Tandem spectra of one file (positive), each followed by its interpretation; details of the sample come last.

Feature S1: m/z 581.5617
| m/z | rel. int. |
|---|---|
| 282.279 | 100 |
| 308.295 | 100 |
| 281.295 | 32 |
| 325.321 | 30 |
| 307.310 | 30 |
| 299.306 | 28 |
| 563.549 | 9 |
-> C36H73N2O3+; most likely C36H72N2O3 as [M+H]+. No structure assigned. Elutes at 26.7 min.

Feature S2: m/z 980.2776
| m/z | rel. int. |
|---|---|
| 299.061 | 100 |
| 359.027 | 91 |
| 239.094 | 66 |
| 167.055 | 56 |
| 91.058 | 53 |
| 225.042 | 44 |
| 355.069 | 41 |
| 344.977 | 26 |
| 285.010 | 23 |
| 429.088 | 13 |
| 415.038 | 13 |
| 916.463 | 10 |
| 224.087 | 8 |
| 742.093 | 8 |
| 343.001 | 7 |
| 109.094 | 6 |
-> Reads as siloxane background ion. Confidence 0.95. Elutes at 26.5 min.

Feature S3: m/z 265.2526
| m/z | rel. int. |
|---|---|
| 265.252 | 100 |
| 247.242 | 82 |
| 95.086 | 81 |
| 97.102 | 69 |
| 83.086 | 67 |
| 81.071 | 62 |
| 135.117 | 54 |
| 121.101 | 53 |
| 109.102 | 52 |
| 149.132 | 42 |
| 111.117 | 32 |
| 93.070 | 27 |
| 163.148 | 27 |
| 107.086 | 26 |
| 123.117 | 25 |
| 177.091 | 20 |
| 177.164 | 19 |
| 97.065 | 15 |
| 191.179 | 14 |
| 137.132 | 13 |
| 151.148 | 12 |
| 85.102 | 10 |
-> The ion is C18H33O+. Class: Fatty Acyls. Confidence 1.00. Elutes at 26.7 min.
Peak assignments: 265.252 = C18H33O+ (precursor); 191.179 = C14H23+ loss of C4H10O; 177.164 = C13H21+ loss of C5H12O; 163.148 = C12H19+ loss of C6H14O; 151.148 = C11H19+ loss of C7H14O; 149.132 = C11H17+ loss of C7H16O; 137.132 = C10H17+ loss of C8H16O; 135.117 = C10H15+ loss of C8H18O; 123.117 = C9H15+ loss of C9H18O; 121.101 = C9H13+ loss of C9H20O; 111.117 = C8H15+ loss of C10H18O; 109.102 = C8H13+ loss of C10H20O; 107.086 = C8H11+ loss of C10H22O; 97.102 = C7H13+ loss of C11H20O; 97.065 = C6H9O+ loss of C12H24; 95.086 = C7H11+ loss of C11H22O; 93.070 = C7H9+ loss of C11H24O; 85.102 = C6H13+ loss of C12H20O; 83.086 = C6H11+ loss of C12H22O; 81.071 = C6H9+ loss of C12H24O

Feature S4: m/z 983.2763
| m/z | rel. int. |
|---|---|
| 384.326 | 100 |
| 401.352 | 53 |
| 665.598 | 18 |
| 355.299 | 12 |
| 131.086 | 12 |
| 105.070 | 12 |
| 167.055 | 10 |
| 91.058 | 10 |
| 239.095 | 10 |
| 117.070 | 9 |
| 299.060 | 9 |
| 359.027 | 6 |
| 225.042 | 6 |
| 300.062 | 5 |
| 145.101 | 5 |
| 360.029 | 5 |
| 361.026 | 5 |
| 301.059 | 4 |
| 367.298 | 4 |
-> Low-mass fragments fit 131.086 C10H11+, 117.070 C9H9+, 105.070 C8H9+. No confident formula. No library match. Elutes at 26.6 min.

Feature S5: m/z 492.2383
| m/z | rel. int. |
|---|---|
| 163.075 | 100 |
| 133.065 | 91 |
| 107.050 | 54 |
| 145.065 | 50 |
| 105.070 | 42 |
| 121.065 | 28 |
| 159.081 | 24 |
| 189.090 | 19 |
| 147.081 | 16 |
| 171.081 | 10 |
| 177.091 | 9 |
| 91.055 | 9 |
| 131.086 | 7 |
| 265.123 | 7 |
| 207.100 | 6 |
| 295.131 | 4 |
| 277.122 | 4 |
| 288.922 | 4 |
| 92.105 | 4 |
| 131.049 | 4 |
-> C29H34NO6+; most likely C29H30O6 as [M+NH4]+. No structure assigned. Class: Benzene and substituted derivatives. Confidence 0.99. Elutes at 26.5 min.
Ranked candidates for C29H30O6 [M+NH4]+: c1ccc(OCC2CO2)c(Cc2cccc(Cc3ccccc3OCC3CO3)c2OCC2CO2)c1: 9%; CC(c1ccc(OCC2CO2)cc1)(c1ccc(OCC2CO2)cc1)c1ccc(OCC2CO2)cc1: 6%; c1cc(OCC2CO2)ccc1Cc1ccc(Cc2ccc(OCC3CO3)cc2)c(OCC2CO2)c1: 4%; other: 81%
Peak assignments: 265.123 = C18H17O2+; 177.091 = C11H13O2+; 171.081 = C12H11O+; 163.075 = C10H11O2+; 159.081 = C11H11O+; 147.081 = C10H11O+; 145.065 = C10H9O+; 133.065 = C9H9O+; 131.086 = C10H11+; 131.049 = C9H7O+; 121.065 = C8H9O+; 107.050 = C7H7O+; 105.070 = C8H9+; 91.055 = C7H7+

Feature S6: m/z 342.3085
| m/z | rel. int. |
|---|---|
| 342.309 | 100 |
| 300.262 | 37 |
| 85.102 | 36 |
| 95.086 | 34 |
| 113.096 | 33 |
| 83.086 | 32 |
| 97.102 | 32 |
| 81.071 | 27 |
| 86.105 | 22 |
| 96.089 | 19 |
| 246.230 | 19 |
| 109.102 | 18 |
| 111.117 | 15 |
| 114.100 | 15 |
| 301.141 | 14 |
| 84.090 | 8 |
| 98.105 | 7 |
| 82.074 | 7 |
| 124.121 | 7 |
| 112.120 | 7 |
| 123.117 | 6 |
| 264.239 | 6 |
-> Neutral losses: C3H6 to 300.262. Low-mass fragments fit 123.117 C9H15+, 113.096 C7H13O+, 111.117 C8H15+, 109.102 C8H13+, 97.102 C7H13+, 95.086 C7H11+, 85.102 C6H13+, 83.086 C6H11+, 81.071 C6H9+. No confident formula. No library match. Elutes at 26.8 min.

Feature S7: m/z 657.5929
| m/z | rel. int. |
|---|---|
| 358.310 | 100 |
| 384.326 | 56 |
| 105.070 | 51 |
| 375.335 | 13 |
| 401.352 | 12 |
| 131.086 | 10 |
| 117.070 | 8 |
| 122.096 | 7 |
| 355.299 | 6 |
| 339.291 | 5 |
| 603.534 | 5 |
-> Ion formula probably C42H77N2O3+. Elutes at 26.6 min.

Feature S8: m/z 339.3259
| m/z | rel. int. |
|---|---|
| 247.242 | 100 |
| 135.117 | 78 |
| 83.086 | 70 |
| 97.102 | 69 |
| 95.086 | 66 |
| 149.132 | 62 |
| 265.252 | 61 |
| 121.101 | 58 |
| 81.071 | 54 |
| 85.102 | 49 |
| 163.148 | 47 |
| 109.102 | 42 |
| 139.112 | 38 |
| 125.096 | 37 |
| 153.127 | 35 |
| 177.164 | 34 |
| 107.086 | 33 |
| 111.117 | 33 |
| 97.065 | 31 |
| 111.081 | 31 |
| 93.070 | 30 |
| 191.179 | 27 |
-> The ion is C22H43O2+. Class: Fatty Acyls. Confidence 1.00. Elutes at 26.5 min.
Peak assignments: 177.164 = C13H21+ loss of C9H22O2; 163.148 = C12H19+ loss of C10H24O2; 153.127 = C10H17O+ loss of C12H26O; 149.132 = C11H17+ loss of C11H26O2; 139.112 = C9H15O+; 135.117 = C10H15+; 125.096 = C8H13O+; 121.101 = C9H13+; 111.117 = C8H15+; 111.081 = C7H11O+; 109.102 = C8H13+; 107.086 = C8H11+; 97.102 = C7H13+; 97.065 = C6H9O+; 95.086 = C7H11+; 93.070 = C7H9+; 85.102 = C6H13+; 83.086 = C6H11+; 81.071 = C6H9+

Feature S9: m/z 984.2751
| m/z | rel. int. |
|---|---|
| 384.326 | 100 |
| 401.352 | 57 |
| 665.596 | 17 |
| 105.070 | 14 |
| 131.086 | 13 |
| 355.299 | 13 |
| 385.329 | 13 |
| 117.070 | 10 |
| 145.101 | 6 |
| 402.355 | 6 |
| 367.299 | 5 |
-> Low-mass fragments fit 131.086 C10H11+, 117.070 C9H9+, 105.070 C8H9+. No confident formula. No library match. Elutes at 26.6 min.

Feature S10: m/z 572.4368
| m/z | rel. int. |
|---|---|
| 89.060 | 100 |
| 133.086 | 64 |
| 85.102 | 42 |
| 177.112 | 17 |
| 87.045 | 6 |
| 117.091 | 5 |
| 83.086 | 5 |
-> Tentatively CCCCCCCCCCOCCOCCOCCOCCOCCOCCOCCOCCOCCO or a related isomer (C28H58O10, [M+NH4]+). Class: Organooxygen compounds. Confidence 0.52. Elutes at 26.6 min.
Ranked candidates for C28H58O10 [M+NH4]+: CCCCCCCCCCOCCOCCOCCOCCOCCOCCOCCOCCOCCO: 32%; CC(C)CCCCCCCOCCOCCOCCOCCOCCOCCOCCOCCOCCO: 4%; other: 64%
Peak assignments: 177.112 = C8H17O4+; 133.086 = C6H13O3+; 117.091 = C6H13O2+; 89.060 = C4H9O2+; 87.045 = C4H7O2+; 85.102 = C6H13+; 83.086 = C6H11+

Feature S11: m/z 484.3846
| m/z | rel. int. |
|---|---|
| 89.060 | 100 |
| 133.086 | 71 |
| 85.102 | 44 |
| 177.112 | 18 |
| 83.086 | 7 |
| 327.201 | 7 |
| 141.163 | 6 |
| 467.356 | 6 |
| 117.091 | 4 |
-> Tentatively CCCCCCCCCCOCCOCCOCCOCCOCCOCCOCCO or a related isomer (C24H50O8, [M+NH4]+). Class: Organooxygen compounds. Confidence 0.54. Elutes at 26.5 min.
Ranked candidates for C24H50O8 [M+NH4]+: CCCCCCCCCCOCCOCCOCCOCCOCCOCCOCCO: 54%; other: 46%
Peak assignments: 177.112 = C8H17O4+; 141.163 = C10H21+; 133.086 = C6H13O3+; 117.091 = C6H13O2+; 89.060 = C4H9O2+; 85.102 = C6H13+; 83.086 = C6H11+

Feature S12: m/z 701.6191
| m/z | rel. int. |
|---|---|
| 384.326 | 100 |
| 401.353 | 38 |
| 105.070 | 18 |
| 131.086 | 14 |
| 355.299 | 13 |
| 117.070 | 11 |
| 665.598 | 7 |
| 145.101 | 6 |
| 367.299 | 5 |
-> Ion formula probably C44H81N2O4+. Class: Fatty Acyls. Confidence 0.67. Elutes at 26.5 min.
Ranked candidates for C44H80N2O4 [M+H]+: CCCCCCC(O)CCCCCCCCCCC(=O)NCc1cccc(CNC(=O)CCCCCCCCCCC(O)CCCCCC)c1: 42%; other: 58%
Peak assignments: 145.101 = C11H13+; 131.086 = C10H11+; 117.070 = C9H9+; 105.070 = C8H9+

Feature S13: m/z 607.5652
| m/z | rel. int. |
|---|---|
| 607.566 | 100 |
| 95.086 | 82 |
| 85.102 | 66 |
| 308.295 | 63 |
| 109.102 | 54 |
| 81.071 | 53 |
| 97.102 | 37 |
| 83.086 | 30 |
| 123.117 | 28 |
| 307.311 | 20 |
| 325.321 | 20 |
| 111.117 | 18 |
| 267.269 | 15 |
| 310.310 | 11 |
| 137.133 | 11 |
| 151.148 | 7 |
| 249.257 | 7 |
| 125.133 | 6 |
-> Ion formula probably C39H75O4+. Elutes at 26.7 min.
Peak assignments: 607.566 = C39H75O4+ (precursor); 267.269 = C18H35O+; 151.148 = C11H19+; 137.133 = C10H17+; 125.133 = C9H17+; 123.117 = C9H15+; 111.117 = C8H15+; 109.102 = C8H13+; 97.102 = C7H13+; 95.086 = C7H11+; 85.102 = C6H13+; 83.086 = C6H11+; 81.071 = C6H9+

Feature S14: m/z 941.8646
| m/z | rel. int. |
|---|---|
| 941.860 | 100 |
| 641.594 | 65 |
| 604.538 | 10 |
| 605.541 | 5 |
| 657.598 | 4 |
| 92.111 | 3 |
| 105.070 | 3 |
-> Ion formula probably C58H114N2NaO5+. This ion alone may not settle the call. Elutes at 26.6 min.

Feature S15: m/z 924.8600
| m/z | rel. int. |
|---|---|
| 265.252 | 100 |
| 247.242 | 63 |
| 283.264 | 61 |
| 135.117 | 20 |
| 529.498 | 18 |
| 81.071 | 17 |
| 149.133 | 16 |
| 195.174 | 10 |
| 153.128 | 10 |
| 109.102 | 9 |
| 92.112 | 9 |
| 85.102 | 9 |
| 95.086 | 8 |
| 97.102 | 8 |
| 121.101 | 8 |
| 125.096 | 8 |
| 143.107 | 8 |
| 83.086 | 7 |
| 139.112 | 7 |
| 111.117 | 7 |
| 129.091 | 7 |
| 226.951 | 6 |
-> Low-mass fragments fit 153.128 C10H17O+, 149.133 C11H17+, 135.117 C10H15+, 129.091 C7H13O2+, 125.096 C8H13O+, 121.101 C9H13+, 111.117 C8H15+, 109.102 C8H13+, 97.102 C7H13+, 95.086 C7H11+, 85.102 C6H13+, 83.086 C6H11+. No confident formula. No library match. Elutes at 26.6 min.

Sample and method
Source: Homo sapiens
MS platform: Exactive (Thermo Scientific)
Treatment: untreated control
Strain: HepG2
Material: hepatoma cells
Extract: chloroform/methanol
Data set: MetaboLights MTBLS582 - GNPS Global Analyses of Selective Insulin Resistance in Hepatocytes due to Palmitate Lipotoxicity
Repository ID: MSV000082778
